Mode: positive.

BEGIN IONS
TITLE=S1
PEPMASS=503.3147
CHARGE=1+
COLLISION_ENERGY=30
50.028 3
81.070 3
95.086 3
119.085 3
121.101 3
126.022 8 C2H8NO3S+
133.101 3
145.102 3
147.117 2
148.005 3
149.132 4
159.117 4
161.133 3
163.149 2
173.132 3
175.149 6 C13H19+
189.164 2
201.164 10 C15H21+
215.143 2
215.179 3
229.160 2
283.242 12
307.243 4
325.253 12 C23H33O+
409.310 3
450.267 100 C25H40NO4S+
467.314 4
468.279 16 C25H42NO5S+
END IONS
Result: Tentatively CC(CC(=O)NCCS(=O)(=O)O)C1CCC2C3C(O)CC4CC(O)CCC4(C)C3CCC12C (C25H43NO6S, [M+NH4]+). Estimated probability 0.60. RT 794 s.
Candidates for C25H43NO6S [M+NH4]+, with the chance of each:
  CC(CC(=O)NCCS(=O)(=O)O)C1CCC2C3C(O)CC4CC(O)CCC4(C)C3CCC12C: 0.60
  CC(CC(=O)NCCS(=O)(=O)O)C1CCC2C1C(C)CC1C2C(O)CC2CC(O)CCC21C: 0.08
  not listed: 0.32

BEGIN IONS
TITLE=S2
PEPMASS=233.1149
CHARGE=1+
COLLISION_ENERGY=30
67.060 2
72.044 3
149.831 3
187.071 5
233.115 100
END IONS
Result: The ion is C12H18NaO3+. This ion alone may not settle the call. RT 787 s.

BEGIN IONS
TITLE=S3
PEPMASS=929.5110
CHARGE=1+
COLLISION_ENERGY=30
71.049 11 C4H7O+
81.070 11 C6H9+
85.029 31 C4H5O2+
95.086 20 C7H11+
97.029 12 C5H5O2+
109.101 14 C8H13+
119.086 13 C9H11+
121.101 10 C9H13+
129.055 17 C6H9O3+
141.018 34 C6H5O4+
145.101 10 C11H13+
149.132 19 C11H17+
159.117 11 C12H15+
161.132 12 C12H17+
189.164 15 C14H21+
201.164 16 C15H21+
203.180 12 C15H23+
205.159 14 C14H21O+
207.175 15 C14H23O+
215.179 11
233.190 18 C16H25O+
381.315 12 C27H41O+
421.347 58 C30H45O+
423.363 17 C30H47O+
439.357 96 C30H47O2+
457.368 100 C30H49O3+
597.375 16
615.387 14
END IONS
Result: Ion C47H77O18+, likely [M+H]+ of C47H76O18; structure open. Class: Prenol lipids. Estimated probability 0.94. RT 788 s.
Candidates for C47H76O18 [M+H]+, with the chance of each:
  CC1OC(OC2C(OC3C(OC4CCC5(C)C(CCC6(C)C5CC=C5C7CC(C)(CO)CC(O)C7(C)CCC56C)C4(C)CO)OC(C(=O)O)C(O)C3O)OCC(O)C2O)C(O)C(O)C1O: 0.28
  CC1OC(OC2C(OC3C(OC4CCC5(C)C(CCC6(C)C5CC=C5C7CC(C)(C)C(O)C(O)C7(C)CCC56C)C4(C)CO)OC(C(=O)O)C(O)C3O)OCC(O)C2O)C(O)C(O)C1O: 0.03
  not listed: 0.69

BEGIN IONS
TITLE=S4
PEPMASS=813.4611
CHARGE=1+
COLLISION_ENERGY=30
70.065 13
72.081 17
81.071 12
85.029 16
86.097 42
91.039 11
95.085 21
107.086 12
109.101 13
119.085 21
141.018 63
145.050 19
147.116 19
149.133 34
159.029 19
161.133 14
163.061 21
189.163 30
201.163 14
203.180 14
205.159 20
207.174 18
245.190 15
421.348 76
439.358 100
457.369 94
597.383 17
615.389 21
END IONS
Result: Small ions: 163.061 C6H11O5+, 161.133 C12H17+, 159.029 C6H7O5+, 149.133 C11H17+, 147.116 C11H15+, 145.050 C6H9O4+, 109.101 C8H13+, 107.086 C8H11+, 95.085 C7H11+, 91.039 C3H7O3+, 86.097 C5H12N+, 85.029 C4H5O2+, 72.081 C4H10N+, 70.065 C4H8N+. RT 792 s.

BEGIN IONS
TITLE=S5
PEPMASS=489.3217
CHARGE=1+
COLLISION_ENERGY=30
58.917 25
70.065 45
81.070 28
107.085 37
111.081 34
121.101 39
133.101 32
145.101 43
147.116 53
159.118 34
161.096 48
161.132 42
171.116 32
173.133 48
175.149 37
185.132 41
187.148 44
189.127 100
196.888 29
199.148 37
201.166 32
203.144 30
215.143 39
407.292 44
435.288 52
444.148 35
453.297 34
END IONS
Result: Small ions: 173.133 C13H17+, 161.132 C12H17+, 111.081 C7H11O+, 107.085 C8H11+, 81.070 C6H9+, 70.065 C4H8N+. RT 786 s.

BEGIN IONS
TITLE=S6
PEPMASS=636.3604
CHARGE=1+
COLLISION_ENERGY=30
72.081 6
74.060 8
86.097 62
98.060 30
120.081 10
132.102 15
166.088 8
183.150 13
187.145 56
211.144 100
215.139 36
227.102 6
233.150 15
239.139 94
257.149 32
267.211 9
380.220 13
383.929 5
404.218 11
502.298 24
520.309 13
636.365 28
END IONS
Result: Small ions: 132.102 C6H14NO2+, 120.081 C8H10N+, 98.060 C5H8NO+, 86.097 C5H12N+, 74.060 C3H8NO+, 72.081 C4H10N+. RT 782 s.

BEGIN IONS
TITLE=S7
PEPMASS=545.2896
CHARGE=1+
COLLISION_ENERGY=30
95.086 11 C7H11+
126.022 7 C2H8NO3S+
136.926 5
321.220 13 C15H33N2O3S+
339.232 39
357.243 12 C23H33O3+
482.259 100 C25H40NO6S+
510.254 59 C26H40NO7S+
528.260 19
531.502 5
END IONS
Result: Best ion formula, uncertain: C26H45N2O8S+. This ion alone may not settle the call. Estimated probability 0.73. RT 779 s.

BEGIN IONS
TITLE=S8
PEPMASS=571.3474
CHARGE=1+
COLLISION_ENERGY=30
85.029 7 C4H5O2+
133.101 7 C10H13+
147.117 7 C11H15+
153.995 7
159.117 23 C12H15+
161.132 9 C12H17+
162.107 6
217.023 6
319.240 8
337.251 15
355.263 100
355.308 11
373.274 92 C24H37O3+
391.284 26 C24H39O4+
END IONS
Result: Best ion formula, uncertain: C30H51O10+. This scan alone may not settle the call. Estimated probability 0.73. RT 786 s.
Candidates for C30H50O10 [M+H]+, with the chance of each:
  CC(CCC(=O)O)C1CCC2C3C(O)CC4CC(OC5OC(CO)C(O)C(O)C5O)CCC4(C)C3CC(O)C12C: 0.10
  not listed: 0.90

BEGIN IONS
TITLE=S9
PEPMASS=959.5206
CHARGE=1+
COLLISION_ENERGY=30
71.049 13 C4H7O+
85.029 36 C4H5O2+
95.086 17 C7H11+
107.086 9 C8H11+
109.101 13 C8H13+
119.086 9 C9H11+
121.101 8 C9H13+
129.055 14 C6H9O3+
141.018 25 C6H5O4+
147.117 11 C11H15+
149.133 19 C11H17+
159.117 9 C12H15+
161.132 11 C12H17+
175.148 10 C13H19+
189.164 16 C14H21+
201.164 11 C15H21+
203.179 9 C15H23+
205.159 13 C14H21O+
207.175 13 C14H23O+
215.179 12 C16H23+
233.190 13 C16H25O+
381.315 9 C27H41O+
421.346 57 C30H45O+
439.357 100 C30H47O2+
457.367 88 C30H49O3+
579.369 8
597.379 17 C36H53O7+
615.389 14 C36H55O8+
END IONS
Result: [M+H]+ of C48H78O19; a weak lead is soyasaponin A3, CC1OC(OC2C(OC3C(OC4CCC5(C)C(CCC6(C)C5CC=C5C7CC(C)(C)C(O)C(O)C7(C)CCC56C)C4(C)CO)OC(C(=O)O)C(O)C3O)OC(CO)C(O)C2O)C(O)C(O)C1O or something close to it. Estimated probability 0.52. RT 780 s.
Candidates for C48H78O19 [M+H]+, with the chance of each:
  CC1OC(OC2C(OC3C(OC4CCC5(C)C(CCC6(C)C5CC=C5C7CC(C)(CO)CC(O)C7(C)CCC56C)C4(C)CO)OC(C(=O)O)C(O)C3O)OC(CO)C(O)C2O)C(O)C(O)C1O: 0.20
  soyasaponin A3, CC1OC(OC2C(OC3C(OC4CCC5(C)C(CCC6(C)C5CC=C5C7CC(C)(C)C(O)C(O)C7(C)CCC56C)C4(C)CO)OC(C(=O)O)C(O)C3O)OC(CO)C(O)C2O)C(O)C(O)C1O: 0.10
  not listed: 0.70

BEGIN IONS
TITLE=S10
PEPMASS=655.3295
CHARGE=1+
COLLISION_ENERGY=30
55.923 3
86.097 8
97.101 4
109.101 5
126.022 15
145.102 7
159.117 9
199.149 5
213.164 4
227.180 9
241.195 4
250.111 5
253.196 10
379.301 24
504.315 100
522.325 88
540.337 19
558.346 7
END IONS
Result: Ion C29H55N2O10S2+, likely [M+NH4]+ of C29H51NO10S2; structure open. RT 780 s.

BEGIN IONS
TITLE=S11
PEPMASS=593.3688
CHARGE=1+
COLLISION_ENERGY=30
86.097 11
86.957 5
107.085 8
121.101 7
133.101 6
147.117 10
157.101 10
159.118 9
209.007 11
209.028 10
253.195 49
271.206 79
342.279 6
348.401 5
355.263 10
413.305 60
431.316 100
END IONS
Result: Precursor loses C6H10O5 to 431.316, C6H12O6 to 413.305. Small ions: 157.101 C12H13+, 147.117 C11H15+, 133.101 C10H13+, 121.101 C9H13+, 107.085 C8H11+. RT 778 s.

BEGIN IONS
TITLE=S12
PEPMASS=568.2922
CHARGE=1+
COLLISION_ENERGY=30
160.004 12 C3H7NNaO3S+
178.015 100
184.074 3
337.254 5 C19H38NaOS+
377.245 4
395.256 49
413.266 64 C24H38NaO4+
496.247 7
514.259 21
532.270 42
545.901 4
550.281 58 C27H45NNaO7S+
568.292 56 precursor
END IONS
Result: Tentatively CC(CCC(=O)NC(CO)CS(=O)(=O)O)C1CCC2C3C(O)CC4CC(O)CCC4(C)C3CC(O)C12C (C27H47NO8S, [M+Na]+). Estimated probability 0.70. RT 782 s.
Candidates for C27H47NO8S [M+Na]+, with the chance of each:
  CC(CCC(=O)NC(CO)CS(=O)(=O)O)C1CCC2C3C(O)CC4CC(O)CCC4(C)C3CC(O)C12C: 0.70
  not listed: 0.30

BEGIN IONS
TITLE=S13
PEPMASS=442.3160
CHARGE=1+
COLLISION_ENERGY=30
107.967 56
157.018 16
243.141 17
335.238 28
353.248 87 C24H33O2+
371.258 100 C24H35O3+
389.267 38
END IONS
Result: Best ion formula, uncertain: C24H44NO6+. This ion alone may not settle the call. Estimated probability 0.81. RT 787 s.

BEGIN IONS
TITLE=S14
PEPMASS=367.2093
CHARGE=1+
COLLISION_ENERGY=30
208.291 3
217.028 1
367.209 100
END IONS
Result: Best ion formula, uncertain: C18H32NaO6+. This scan alone may not settle the call. RT 782 s.

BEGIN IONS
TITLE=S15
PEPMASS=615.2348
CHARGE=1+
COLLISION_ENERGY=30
72.081 3
117.033 3
145.028 30 C9H5O2+
177.055 100 C10H9O3+
201.055 8 C12H9O3+
256.060 7 C14H10NO4+
298.107 3
323.091 6 C19H15O5+
341.113 5 C18H17N2O5+
422.160 5 C24H24NO6+
439.187 58 C24H27N2O6+
615.231 9 precursor
END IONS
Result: Best ion formula, uncertain: C34H35N2O9+. Estimated probability 0.78. RT 795 s.

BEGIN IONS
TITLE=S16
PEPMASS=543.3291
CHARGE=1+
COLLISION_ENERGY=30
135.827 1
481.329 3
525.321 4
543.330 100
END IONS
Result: The ion is C30H48NaO7+. RT 792 s.

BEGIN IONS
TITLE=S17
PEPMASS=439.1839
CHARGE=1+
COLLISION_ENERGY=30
81.070 1 C6H9+
109.101 1 C8H13+
119.086 1 C9H11+
187.148 1 C14H19+
265.970 1
307.141 5 C17H20N2NaO2+
324.794 1
337.151 3 C17H23NO6+•
351.168 9 C19H24N2NaO3+
352.152 3 C19H23NNaO4+
395.157 10
439.184 100 precursor
END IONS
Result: The ion is C22H28N2NaO6+. This ion alone may not settle the call. Estimated probability 0.92. RT 778 s.

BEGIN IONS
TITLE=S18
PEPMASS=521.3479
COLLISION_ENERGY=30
81.070 30 C6H9+
95.086 44 C7H11+
107.085 41 C8H11+
119.086 37 C9H11+
121.101 28 C9H13+
133.101 30 C10H13+
145.101 43 C11H13+
147.117 31 C11H15+
159.117 59 C12H15+
173.133 64 C13H17+
175.148 53 C13H19+
185.132 29 C14H17+
187.148 41 C14H19+
191.143 28 C13H19O+
201.165 28 C15H21+
221.153 49 C14H21O2+
247.170 41 C16H23O2+
391.297 45
409.314 83
411.291 92 C27H39O3+
419.295 59 C29H39O2+
421.311 48 C29H41O2+
437.305 80 C29H41O3+
439.319 32
449.305 42 C30H41O3+
455.315 75 C29H43O4+
467.313 100
485.325 96
END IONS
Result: The ion is C30H49O7+. Estimated probability 1.00. RT 791 s.

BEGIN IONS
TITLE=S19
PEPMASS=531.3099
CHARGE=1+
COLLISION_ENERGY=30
126.022 21 C2H8NO3S+
183.117 3
185.133 2
197.132 2
199.148 6 C15H19+
208.064 14 C7H14NO4S+
209.132 7
211.148 3
223.149 3
225.164 4 C17H21+
227.143 16 C16H19O+
229.159 3
235.148 10
243.174 3
253.159 12
261.164 2
267.175 2
283.205 2
291.210 2
317.226 22
335.237 63
352.157 3
353.248 11
378.174 4
460.251 53 C26H38NO4S+
478.262 100 C26H40NO5S+
496.272 26 C26H42NO6S+
514.283 41 C26H44NO7S+
END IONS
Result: Ion C26H47N2O7S+, likely [M+NH4]+ of C26H43NO7S; structure open. Estimated probability 0.98. RT 783 s.
Candidates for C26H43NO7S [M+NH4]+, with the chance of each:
  7-oxo-taurodeoxycholate, CC(CCC(=O)NCCS(=O)(=O)O)C1CCC2C3C(=O)CC4CC(O)CCC4(C)C3CC(O)C12C: 0.30
  not listed: 0.70

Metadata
Acquired on: Thermo Q Exactive Orbitrap
Preparation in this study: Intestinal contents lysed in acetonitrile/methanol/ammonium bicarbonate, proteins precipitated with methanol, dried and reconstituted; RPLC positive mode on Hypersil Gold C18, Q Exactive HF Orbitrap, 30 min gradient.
Run type: pooled QC
Sample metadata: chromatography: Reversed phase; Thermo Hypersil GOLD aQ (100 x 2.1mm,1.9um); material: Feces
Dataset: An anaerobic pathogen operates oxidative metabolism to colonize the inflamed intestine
